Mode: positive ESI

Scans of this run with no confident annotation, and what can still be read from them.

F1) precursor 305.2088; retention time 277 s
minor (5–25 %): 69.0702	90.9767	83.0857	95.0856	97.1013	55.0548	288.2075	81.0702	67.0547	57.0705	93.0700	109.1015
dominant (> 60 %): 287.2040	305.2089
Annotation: Low-mass fragments fit 95.0856 C7H11+, 83.0857 C6H11+, 69.0702 C5H9+. No confident formula. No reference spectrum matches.

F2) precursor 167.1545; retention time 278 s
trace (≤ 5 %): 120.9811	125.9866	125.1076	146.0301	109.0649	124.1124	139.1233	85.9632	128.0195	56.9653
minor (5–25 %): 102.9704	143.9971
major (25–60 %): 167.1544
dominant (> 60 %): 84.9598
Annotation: Ion formula probably C10H19N2+. The call may need more than this one scan. Much of the strong signal is not assigned to this ion.

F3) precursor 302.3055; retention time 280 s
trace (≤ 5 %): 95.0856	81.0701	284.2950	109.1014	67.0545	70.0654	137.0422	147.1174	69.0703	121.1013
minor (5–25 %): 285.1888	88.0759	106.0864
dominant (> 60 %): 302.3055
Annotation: Neutral losses: H2O to 284.2950. Fragments: 284.2950 C18H38NO+, 109.1014 C8H13+, 95.0856 C7H11+, 81.0701 C6H9+. The ion is C18H40NO2+.

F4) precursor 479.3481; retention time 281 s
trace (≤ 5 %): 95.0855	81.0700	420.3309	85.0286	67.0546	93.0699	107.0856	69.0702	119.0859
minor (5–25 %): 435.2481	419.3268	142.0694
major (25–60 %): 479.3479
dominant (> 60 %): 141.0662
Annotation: Neutral losses: C2H4O2 to 419.3268. Candidate ion formulas, none certain: C27H47N2O5+ (81% of fragment height). Under C27H47N2O5+: assigned ions: 419.3268 C25H43N2O3+, 141.0662 C6H9N2O2+, 95.0855 C7H11+, 81.0700 C6H9+. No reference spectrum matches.

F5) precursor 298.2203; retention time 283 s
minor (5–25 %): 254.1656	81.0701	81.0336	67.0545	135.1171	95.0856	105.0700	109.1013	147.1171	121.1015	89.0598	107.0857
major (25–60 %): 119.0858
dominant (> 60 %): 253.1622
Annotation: Neutral losses: C2H7N to 253.1622. Candidate ion formulas, none certain: C17H32NOS+ (90% of fragment height). Top candidate: [M+H]+ of C17H31NOS. Under C17H32NOS+: fragments: 253.1622 C15H25OS+, 119.0858 C9H11+, 81.0701 C6H9+, 81.0336 C5H5O+. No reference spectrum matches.

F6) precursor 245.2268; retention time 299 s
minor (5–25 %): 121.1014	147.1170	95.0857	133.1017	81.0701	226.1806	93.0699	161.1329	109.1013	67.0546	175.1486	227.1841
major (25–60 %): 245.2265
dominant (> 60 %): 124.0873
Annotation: Fragments: 147.1170 C11H15+, 121.1014 C9H13+, 95.0857 C7H11+. The ion is C18H29+. Much of the strong signal is not assigned to this ion.

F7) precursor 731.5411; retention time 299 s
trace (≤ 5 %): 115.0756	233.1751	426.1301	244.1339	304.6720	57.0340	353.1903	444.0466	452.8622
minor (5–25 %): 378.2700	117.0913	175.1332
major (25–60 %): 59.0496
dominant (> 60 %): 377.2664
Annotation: Low-mass fragments fit 117.0913 C6H13O2+, 59.0496 C3H7O+. No confident formula. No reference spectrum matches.

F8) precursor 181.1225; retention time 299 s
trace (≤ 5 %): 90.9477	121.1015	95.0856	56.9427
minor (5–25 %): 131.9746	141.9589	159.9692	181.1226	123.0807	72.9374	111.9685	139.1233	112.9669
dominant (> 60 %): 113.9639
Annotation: Ion formula probably C11H17O2+. The call may need more than this one scan. Much of the strong signal is not assigned to this ion.

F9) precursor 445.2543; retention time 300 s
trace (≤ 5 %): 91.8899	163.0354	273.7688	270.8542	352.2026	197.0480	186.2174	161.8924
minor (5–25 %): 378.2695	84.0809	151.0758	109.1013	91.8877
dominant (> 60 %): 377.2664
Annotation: Low-mass fragments fit 151.0758 C9H11O2+, 109.1013 C8H13+, 84.0809 C5H10N+. Candidate ion formulas, none certain: C21H37N2O8+ (49% of fragment height). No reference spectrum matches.

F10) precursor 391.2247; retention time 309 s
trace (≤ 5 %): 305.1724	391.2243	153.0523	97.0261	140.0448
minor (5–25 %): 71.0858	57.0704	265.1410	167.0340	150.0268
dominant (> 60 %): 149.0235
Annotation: Low-mass fragments fit 71.0858 C5H11+, 57.0704 C4H9+. No confident formula. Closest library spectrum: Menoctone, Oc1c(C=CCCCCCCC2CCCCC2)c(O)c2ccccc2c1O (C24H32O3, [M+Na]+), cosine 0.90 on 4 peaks; too weak to name it.

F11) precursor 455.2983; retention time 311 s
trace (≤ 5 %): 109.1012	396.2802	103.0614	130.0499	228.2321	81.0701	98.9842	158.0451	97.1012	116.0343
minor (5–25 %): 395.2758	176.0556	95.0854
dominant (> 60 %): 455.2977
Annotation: Peaks explained: 109.1012 C8H13+, 95.0854 C7H11+, 81.0701 C6H9+. Ion formula probably C23H44NaO7+.

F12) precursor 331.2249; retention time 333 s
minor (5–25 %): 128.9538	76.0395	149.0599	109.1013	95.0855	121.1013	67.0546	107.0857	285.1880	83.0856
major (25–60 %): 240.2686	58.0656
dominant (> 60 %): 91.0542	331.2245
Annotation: Ion formula probably C19H32NaO3+. Another ion of the same compound would help confirm this.

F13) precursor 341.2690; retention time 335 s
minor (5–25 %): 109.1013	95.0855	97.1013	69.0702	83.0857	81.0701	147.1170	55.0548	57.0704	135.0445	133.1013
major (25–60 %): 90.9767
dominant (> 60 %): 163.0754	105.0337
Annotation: Ion formula probably C20H37O4+. Another ion of the same compound would help confirm this.

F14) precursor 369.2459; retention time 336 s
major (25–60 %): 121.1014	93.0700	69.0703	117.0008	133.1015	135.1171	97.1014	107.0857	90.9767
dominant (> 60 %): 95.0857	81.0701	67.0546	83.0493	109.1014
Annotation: Candidate ion formulas, none certain: C21H37O3S+ (96% of fragment height). Under C21H37O3S+: assigned ions: 95.0857 C7H11+, 83.0493 C5H7O+, 81.0701 C6H9+, 67.0546 C5H7+. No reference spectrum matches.

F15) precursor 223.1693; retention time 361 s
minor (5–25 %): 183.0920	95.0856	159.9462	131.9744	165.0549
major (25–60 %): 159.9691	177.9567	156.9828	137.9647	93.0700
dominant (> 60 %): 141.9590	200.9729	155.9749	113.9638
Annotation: Fragments: 95.0856 C7H11+, 93.0700 C7H9+. Ion formula probably C14H23O2+. Much of the strong signal is not assigned to this ion.

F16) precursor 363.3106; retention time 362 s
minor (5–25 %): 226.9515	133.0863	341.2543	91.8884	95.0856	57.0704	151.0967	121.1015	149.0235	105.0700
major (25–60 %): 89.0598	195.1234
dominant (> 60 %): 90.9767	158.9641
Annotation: Fragments: 195.1234 C8H19O5+, 151.0967 C6H15O4+, 121.1015 C9H13+, 105.0700 C8H9+, 95.0856 C7H11+, 57.0704 C4H9+. Ion formula probably C20H43O5+. Much of the strong signal is not assigned to this ion.

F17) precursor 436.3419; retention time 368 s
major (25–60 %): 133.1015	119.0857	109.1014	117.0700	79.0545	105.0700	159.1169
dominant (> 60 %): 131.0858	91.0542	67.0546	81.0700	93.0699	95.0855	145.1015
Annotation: Peaks explained: 131.0858 C10H11+, 95.0855 C7H11+, 93.0699 C7H9+, 91.0542 C7H7+, 81.0700 C6H9+, 67.0546 C5H7+. Tentatively the lipid MG 23:5 (C26H42O4, [M+NH4]+).

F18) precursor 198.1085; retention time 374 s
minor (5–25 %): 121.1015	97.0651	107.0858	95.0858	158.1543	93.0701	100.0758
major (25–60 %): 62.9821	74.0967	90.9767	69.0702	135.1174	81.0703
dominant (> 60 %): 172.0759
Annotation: Low-mass fragments fit 135.1174 C10H15+, 74.0967 C4H12N+, 69.0702 C5H9+. No confident formula. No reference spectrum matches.

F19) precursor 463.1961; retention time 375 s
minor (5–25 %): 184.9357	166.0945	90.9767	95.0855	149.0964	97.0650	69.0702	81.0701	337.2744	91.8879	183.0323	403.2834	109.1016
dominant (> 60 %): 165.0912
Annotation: Low-mass fragments fit 149.0964 C10H13O+, 97.0650 C6H9O+, 95.0855 C7H11+. No confident formula. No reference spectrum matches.

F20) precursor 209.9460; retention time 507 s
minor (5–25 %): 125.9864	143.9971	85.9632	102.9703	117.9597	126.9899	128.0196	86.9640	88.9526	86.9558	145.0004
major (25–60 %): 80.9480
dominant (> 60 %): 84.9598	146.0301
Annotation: No confident formula. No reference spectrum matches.

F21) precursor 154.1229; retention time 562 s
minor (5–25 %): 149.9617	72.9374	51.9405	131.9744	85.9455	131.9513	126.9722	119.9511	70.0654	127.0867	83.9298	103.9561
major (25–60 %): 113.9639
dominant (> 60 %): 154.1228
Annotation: Reads as inorganic or metal-containing ion.
